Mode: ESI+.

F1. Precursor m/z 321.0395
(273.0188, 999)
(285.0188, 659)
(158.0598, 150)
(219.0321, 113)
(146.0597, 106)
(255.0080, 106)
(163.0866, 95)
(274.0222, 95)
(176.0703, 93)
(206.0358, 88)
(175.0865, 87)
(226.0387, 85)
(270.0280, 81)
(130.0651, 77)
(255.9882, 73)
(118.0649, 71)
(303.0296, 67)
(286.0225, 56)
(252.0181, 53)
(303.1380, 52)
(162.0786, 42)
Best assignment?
[M+H]+ of C12H14Cl2N2O4; a weak lead is NC(=O)c1ccc(C(O)C(CO)NC(=O)C(Cl)Cl)cc1 or something close to it. Elutes at 1.0 min.
Ranked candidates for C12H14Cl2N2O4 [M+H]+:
  NC(=O)c1ccc(C(O)C(CO)NC(=O)C(Cl)Cl)cc1 36%
  O=CNc1ccc(C(O)C(CO)NC(=O)C(Cl)Cl)cc1 (in silico) 3%
  other 61%
Peak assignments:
  118.0649 C8H8N+
  130.0651 C9H8N+
  146.0597 C9H8NO+
  158.0598 C10H8NO+
  163.0866 C9H11N2O+
  175.0865 C10H11N2O+
  176.0703 C10H10NO2+
  206.0358 C11H9ClNO+
  219.0321 C11H8ClN2O+
  252.0181 C9H12Cl2NO3+ (C3H3NO lost)
  255.0080 C11H9Cl2N2O+ (CH6O3 lost)
  273.0188 C11H11Cl2N2O2+ (CH4O2 lost)
  285.0188 C12H11Cl2N2O2+ (2 H2O lost)
  303.0296 C12H13Cl2N2O3+ (H2O lost)

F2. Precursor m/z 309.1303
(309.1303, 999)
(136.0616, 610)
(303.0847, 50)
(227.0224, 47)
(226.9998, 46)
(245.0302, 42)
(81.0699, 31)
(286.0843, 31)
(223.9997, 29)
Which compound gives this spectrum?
Tentative composition C14H22NaO6+. This ion alone may not settle the call. Elutes at 1.0 min.

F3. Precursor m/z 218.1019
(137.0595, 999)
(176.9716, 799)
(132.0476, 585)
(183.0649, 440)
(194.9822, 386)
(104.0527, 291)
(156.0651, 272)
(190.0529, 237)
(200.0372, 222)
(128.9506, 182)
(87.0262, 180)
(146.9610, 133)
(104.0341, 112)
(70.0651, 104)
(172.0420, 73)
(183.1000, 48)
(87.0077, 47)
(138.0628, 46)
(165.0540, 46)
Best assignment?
The ion is C9H16NO5+. A better scan would help confirm this. Much of the strong signal is not assigned to this ion. Elutes at 1.0 min.

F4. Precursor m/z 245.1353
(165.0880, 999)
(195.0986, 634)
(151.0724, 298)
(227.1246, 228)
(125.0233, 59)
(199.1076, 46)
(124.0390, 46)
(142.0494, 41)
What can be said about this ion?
Tentative composition C8H17N6O3+. Elutes at 1.0 min.
Ranked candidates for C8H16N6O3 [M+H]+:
  COCNc1nc(NCO)nc(NCOC)n1 30%
  COCN(COC)c1nc(N)nc(NCO)n1 18%
  other 52%
Peak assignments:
  165.0880 C6H9N6+ (C2H8O3 lost)
  195.0986 C7H11N6O+ (CH6O2 lost)
  227.1246 C8H15N6O2+ (H2O lost)

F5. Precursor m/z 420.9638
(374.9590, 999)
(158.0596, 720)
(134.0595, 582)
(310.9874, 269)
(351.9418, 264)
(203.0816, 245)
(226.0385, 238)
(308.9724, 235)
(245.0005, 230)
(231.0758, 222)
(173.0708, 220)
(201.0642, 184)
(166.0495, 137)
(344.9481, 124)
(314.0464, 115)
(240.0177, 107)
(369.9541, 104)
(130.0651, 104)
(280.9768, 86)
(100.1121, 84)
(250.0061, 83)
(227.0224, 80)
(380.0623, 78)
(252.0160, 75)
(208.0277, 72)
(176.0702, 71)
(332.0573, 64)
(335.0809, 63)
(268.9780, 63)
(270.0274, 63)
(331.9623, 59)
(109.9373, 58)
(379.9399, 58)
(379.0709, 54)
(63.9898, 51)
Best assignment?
Precursor loses CH2O2 to 374.9590. Low-mass fragments fit 130.0651 C9H8N+, 100.1121 C6H14N+. Candidate ion formulas, none certain: C14H11Cl2N2O7S+ 0.18. Elutes at 1.0 min.

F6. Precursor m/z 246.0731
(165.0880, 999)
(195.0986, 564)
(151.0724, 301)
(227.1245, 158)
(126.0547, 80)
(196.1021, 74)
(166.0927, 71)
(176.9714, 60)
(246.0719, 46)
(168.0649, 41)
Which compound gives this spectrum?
The ion is C11H13NNaO4+. This ion alone may not settle the call. Much of the strong signal is not assigned to this ion. Elutes at 1.0 min.

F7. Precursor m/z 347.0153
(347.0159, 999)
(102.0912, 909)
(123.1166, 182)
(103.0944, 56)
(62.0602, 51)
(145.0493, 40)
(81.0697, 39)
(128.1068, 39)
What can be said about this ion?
Low-mass fragments fit 123.1166 C9H15+, 102.0912 C5H12NO+, 62.0602 C2H8NO+. Elutes at 1.1 min.

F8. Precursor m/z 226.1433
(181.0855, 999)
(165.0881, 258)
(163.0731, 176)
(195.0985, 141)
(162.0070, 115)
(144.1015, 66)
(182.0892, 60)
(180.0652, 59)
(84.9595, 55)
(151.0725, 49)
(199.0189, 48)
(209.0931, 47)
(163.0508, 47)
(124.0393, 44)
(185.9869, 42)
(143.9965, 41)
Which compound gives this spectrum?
Tentative composition C12H20NO3+. Elutes at 1.1 min.
Peak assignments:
  124.0393 C6H6NO2+
  144.1015 C7H14NO2+ (C5H6O lost)
  181.0855 C10H13O3+ (C2H7N lost)

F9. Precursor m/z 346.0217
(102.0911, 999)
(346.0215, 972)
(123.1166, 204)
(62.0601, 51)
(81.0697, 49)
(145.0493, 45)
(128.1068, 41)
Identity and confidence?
Low-mass fragments fit 123.1166 C9H15+, 102.0911 C5H12NO+, 62.0601 C2H8NO+. Elutes at 1.1 min.

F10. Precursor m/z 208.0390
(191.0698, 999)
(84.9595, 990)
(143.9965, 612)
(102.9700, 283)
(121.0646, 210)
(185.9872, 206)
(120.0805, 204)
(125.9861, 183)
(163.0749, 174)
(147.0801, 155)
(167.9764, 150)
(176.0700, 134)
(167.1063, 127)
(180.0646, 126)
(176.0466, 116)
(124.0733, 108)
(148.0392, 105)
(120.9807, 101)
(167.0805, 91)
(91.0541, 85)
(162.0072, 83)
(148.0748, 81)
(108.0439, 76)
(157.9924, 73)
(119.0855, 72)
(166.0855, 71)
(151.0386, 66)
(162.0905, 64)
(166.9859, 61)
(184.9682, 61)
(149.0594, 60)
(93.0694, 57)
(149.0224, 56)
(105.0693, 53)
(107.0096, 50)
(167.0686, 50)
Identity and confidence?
Not annotated. Elutes at 1.1 min.

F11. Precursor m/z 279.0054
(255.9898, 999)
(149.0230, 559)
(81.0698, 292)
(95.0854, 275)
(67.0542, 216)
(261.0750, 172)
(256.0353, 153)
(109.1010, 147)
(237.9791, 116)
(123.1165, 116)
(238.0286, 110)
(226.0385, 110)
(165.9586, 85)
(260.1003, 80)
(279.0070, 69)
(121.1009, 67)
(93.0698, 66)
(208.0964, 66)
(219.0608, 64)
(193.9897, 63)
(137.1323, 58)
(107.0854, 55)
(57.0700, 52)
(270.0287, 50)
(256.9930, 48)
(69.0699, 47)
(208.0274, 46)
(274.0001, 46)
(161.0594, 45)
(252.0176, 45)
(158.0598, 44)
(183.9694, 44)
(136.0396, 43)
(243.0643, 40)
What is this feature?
Low-mass fragments fit 67.0542 C5H7+, 57.0700 C4H9+. Elutes at 1.1 min.

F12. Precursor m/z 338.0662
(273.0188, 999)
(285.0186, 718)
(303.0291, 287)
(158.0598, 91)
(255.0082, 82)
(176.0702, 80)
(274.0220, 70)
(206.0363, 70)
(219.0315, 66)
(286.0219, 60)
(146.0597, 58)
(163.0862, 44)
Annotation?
Ion C12H18Cl2N3O4+, likely [M+NH4]+ of C12H14Cl2N2O4; structure open. Likely class: Benzene and substituted derivatives. Elutes at 1.1 min.
Ranked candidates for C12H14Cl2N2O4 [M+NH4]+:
  NC(=O)c1ccc(C(O)C(CO)NC(=O)C(Cl)Cl)cc1 18%
  O=CNc1ccc(C(O)C(CO)NC(=O)C(Cl)Cl)cc1 (in silico) 12%
  other 70%
Peak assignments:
  146.0597 C9H8NO+
  158.0598 C10H8NO+
  163.0862 C9H11N2O+
  176.0702 C10H10NO2+
  206.0363 C11H9ClNO+
  219.0315 C11H8ClN2O+
  255.0082 C11H9Cl2N2O+ (CH9NO3 lost)
  273.0188 C11H11Cl2N2O2+ (CH7NO2 lost)
  285.0186 C12H11Cl2N2O2+ (2 H2O + NH3 lost)
  303.0291 C12H13Cl2N2O3+ (H2O + NH3 lost)

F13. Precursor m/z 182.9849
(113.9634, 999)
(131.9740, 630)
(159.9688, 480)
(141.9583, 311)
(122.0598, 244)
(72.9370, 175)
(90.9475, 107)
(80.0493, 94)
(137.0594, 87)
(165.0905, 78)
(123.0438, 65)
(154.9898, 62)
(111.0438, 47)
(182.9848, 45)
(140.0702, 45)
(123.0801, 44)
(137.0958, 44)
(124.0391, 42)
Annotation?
Likely iron adduct ion: FeC5H7N2O2+. A better scan would help confirm this. Elutes at 1.1 min.

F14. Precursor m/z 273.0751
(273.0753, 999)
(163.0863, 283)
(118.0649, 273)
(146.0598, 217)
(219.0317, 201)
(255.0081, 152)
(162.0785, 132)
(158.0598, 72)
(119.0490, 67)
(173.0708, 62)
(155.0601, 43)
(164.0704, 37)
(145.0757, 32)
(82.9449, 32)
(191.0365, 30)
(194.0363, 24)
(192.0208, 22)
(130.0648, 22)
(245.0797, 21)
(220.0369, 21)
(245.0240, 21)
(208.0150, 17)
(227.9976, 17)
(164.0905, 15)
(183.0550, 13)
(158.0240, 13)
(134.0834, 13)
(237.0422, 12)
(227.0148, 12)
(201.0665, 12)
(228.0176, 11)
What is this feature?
Likely calcium adduct ion: CaC9H17N2O5+. Elutes at 1.1 min.

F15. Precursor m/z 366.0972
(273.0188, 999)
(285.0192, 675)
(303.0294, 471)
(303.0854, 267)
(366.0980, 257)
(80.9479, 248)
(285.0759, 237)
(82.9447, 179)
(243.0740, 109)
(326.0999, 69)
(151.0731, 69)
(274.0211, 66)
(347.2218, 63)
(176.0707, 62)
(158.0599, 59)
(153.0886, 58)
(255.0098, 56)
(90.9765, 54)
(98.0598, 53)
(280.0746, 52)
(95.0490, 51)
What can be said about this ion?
Low-mass fragments fit 98.0598 C5H8NO+, 95.0490 C6H7O+. Elutes at 1.1 min.

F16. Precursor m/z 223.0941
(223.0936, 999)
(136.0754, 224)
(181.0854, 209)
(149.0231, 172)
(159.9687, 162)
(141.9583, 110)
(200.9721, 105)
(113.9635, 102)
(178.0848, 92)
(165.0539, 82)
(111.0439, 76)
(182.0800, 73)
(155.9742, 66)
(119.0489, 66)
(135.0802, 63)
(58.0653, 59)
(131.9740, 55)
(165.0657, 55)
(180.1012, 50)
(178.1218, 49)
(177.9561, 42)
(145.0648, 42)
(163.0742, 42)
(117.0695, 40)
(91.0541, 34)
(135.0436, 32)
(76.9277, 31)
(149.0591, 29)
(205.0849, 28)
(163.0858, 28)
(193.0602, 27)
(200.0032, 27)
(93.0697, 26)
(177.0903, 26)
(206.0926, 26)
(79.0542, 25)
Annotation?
The ion is C10H16NaO4+. This ion alone may not settle the call. Elutes at 1.1 min.

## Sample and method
Sample origin: Alternaria
MS platform: Q Exactive
This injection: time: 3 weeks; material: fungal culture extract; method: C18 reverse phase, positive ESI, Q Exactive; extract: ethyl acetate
Project: Chemical and Genetic Fungal Diversity
